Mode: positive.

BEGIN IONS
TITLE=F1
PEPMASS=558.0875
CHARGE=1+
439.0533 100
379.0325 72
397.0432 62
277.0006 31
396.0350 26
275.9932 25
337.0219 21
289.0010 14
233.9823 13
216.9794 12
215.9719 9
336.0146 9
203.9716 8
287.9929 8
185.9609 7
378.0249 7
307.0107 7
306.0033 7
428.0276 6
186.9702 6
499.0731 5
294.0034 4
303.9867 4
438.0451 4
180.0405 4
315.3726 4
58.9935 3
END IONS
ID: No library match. No confident formula. Losses from the precursor: C6H10O5 to 396.0350, C12H20O10 to 233.9823. Retention 1.8 min.

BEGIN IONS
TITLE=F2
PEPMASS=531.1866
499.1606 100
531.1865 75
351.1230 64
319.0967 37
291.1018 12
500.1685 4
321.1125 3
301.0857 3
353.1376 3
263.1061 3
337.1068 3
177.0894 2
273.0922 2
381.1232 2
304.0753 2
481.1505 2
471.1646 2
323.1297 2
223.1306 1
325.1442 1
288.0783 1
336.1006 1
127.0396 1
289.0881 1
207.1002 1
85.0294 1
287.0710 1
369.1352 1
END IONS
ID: Best ion formula, uncertain: C27H31O11+. (p = 0.58). Retention 5.1 min.
Assigned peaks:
291.1018 = C19H15O3+
319.0967 = C20H15O4+
351.1230 = C21H19O5+
499.1606 = C26H27O10+ (CH4O lost)
531.1865 = precursor

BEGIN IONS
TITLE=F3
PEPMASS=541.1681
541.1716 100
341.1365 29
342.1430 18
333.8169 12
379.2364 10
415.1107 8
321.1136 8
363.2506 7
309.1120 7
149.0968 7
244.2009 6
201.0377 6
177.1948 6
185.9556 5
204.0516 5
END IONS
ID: Best ion formula, uncertain: C26H30NaO11+. Retention 5.2 min.

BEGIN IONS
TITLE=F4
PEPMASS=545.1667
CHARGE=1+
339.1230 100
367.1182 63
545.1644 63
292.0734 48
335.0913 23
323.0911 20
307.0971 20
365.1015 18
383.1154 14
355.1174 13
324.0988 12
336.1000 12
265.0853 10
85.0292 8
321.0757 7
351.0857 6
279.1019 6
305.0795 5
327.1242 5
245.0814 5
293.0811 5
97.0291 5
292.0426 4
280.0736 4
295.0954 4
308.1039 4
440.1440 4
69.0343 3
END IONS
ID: Best ion formula, uncertain: C27H29O12+. (p = 0.75). Retention 5.6 min.
Assigned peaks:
85.0292 = C4H5O2+
97.0291 = C5H5O2+
245.0814 = C14H13O4+
279.1019 = C18H15O3+
292.0734 = C18H12O4+•
293.0811 = C18H13O4+
307.0971 = C19H15O4+
321.0757 = C19H13O5+
323.0911 = C19H15O5+
327.1242 = C19H19O5+
335.0913 = C20H15O5+
336.1000 = C20H16O5+•
339.1230 = C20H19O5+
355.1174 = C20H19O6+
365.1015 = C21H17O6+
367.1182 = C21H19O6+
545.1644 = precursor

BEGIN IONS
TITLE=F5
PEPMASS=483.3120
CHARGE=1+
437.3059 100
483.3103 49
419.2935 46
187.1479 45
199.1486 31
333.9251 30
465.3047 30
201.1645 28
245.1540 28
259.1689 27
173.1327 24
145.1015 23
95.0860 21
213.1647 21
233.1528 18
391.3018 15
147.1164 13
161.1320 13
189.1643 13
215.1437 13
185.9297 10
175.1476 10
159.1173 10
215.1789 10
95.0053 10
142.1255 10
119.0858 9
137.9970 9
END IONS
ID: Best ion formula, uncertain: C30H43O5+. This scan alone may not settle the call. (p = 0.73). Retention 5.7 min.
Assigned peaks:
95.0860 = C7H11+
119.0858 = C9H11+
145.1015 = C11H13+
147.1164 = C11H15+
159.1173 = C12H15+
161.1320 = C12H17+
173.1327 = C13H17+
175.1476 = C13H19+
187.1479 = C14H19+
189.1643 = C14H21+
199.1486 = C15H19+
201.1645 = C15H21+
213.1647 = C16H21+
215.1437 = C15H19O+
215.1789 = C16H23+
245.1540 = C16H21O2+
259.1689 = C17H23O2+
437.3059 = C29H41O3+ (CH2O2 lost)
483.3103 = precursor

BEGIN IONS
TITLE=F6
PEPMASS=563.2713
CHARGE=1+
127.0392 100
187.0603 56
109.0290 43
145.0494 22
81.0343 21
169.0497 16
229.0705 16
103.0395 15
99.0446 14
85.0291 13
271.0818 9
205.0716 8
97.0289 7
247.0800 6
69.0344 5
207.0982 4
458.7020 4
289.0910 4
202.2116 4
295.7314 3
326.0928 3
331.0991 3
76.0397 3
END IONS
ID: Best ion formula, uncertain: C26H43O13+. (p = 0.63). Retention 6.5 min.
Assigned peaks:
69.0344 = C4H5O+
81.0343 = C5H5O+
85.0291 = C4H5O2+
97.0289 = C5H5O2+
99.0446 = C5H7O2+
103.0395 = C4H7O3+
109.0290 = C6H5O2+
127.0392 = C6H7O3+
145.0494 = C6H9O4+
169.0497 = C8H9O4+
187.0603 = C8H11O5+
205.0716 = C8H13O6+
229.0705 = C10H13O6+
271.0818 = C12H15O7+

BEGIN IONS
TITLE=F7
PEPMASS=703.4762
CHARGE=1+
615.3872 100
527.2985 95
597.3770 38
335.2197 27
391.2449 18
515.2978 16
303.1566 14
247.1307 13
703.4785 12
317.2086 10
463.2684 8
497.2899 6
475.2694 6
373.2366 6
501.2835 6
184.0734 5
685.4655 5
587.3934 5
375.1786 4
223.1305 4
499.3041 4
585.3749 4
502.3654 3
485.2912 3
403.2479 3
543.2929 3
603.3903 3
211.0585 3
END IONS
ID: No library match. No confident formula. Retention 7.7 min.

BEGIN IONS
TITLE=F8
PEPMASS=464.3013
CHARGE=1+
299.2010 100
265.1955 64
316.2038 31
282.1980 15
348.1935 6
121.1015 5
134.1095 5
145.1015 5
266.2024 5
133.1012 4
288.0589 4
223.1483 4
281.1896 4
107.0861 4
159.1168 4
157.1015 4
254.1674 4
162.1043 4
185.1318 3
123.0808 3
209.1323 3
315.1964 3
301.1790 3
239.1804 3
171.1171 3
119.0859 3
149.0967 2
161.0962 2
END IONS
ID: Best ion formula, uncertain: C26H42NO6+. (p = 0.78). Retention 7.7 min.
Assigned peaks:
107.0861 = C8H11+
121.1015 = C9H13+
133.1012 = C10H13+
145.1015 = C11H13+
159.1168 = C12H15+
223.1483 = C17H19+
282.1980 = C20H26O+•
299.2010 = C20H27O2+
316.2038 = C20H28O3+•

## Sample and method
Species: Mentha x piperita
Acquired on: Orbitrap Fusion
Run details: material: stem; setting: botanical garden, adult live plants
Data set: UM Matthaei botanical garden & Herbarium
Tags: Plant peptides
